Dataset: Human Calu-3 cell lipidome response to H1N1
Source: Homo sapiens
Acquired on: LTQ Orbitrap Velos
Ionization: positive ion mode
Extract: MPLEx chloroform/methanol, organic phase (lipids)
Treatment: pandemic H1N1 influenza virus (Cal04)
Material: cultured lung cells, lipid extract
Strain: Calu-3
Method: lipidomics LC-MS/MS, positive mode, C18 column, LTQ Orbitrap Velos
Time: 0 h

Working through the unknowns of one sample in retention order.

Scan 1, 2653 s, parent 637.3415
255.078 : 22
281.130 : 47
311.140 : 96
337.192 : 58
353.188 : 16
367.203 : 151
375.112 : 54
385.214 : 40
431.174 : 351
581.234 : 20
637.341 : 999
Tentative formulas, best first: C34H55O7P2+, score 0.38.

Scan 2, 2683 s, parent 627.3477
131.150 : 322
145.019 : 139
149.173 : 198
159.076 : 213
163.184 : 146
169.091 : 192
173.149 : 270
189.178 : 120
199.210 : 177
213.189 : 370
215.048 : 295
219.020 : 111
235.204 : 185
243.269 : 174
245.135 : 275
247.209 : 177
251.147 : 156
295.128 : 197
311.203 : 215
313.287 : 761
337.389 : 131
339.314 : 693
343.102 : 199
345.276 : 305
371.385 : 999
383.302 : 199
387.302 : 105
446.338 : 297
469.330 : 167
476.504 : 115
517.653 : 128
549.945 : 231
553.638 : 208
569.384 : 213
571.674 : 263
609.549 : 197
Fragments with one fitting formula: 159.076 C6H11N2O3+.

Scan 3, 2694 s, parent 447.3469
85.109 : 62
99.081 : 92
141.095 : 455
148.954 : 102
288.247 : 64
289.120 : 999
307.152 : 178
Ion formula probably C28H47O4+. Much of the strong signal is not assigned to this ion.

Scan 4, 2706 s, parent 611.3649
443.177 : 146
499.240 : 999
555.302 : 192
Ion formula probably C40H52O3P+. Class: Benzene and substituted derivatives. Confidence 0.66.
Peaks: 443.177 = C28H28O3P+ | 499.240 = C32H36O3P+ | 555.302 = C36H44O3P+
Possible structures for C40H51O3P [M+H]+ (probability): CC(C)(C)c1ccc(OP(Oc2ccc(-c3ccccc3)cc2)Oc2ccc(C(C)(C)C)cc2C(C)(C)C)c(C(C)(C)C)c1 (in silico): 10% | none of these: 90%

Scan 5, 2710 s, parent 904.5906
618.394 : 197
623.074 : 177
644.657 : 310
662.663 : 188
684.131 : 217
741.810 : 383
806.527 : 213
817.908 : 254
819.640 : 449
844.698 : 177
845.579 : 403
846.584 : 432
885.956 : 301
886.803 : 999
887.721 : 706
Ion formula probably C47H87NO13P+.

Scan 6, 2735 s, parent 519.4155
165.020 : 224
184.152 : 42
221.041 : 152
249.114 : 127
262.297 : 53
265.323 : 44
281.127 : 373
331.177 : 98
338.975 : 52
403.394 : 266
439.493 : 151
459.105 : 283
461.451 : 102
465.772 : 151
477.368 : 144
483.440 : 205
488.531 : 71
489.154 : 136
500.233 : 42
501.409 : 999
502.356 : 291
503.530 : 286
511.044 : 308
Neutral losses: HCl to 483.440, C3H6 to 477.368.

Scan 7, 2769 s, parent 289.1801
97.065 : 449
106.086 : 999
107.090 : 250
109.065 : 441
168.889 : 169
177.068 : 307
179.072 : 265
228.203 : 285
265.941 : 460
Fragments with one fitting formula: 109.065 C7H9O+, 97.065 C6H9O+.

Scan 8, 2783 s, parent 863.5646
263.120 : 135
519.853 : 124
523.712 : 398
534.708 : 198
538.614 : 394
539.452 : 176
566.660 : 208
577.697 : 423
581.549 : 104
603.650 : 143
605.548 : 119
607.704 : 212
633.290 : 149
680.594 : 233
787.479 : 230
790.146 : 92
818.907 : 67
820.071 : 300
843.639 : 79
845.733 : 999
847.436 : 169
Ion formula probably C45H84O13P+. This scan alone may not settle the call.
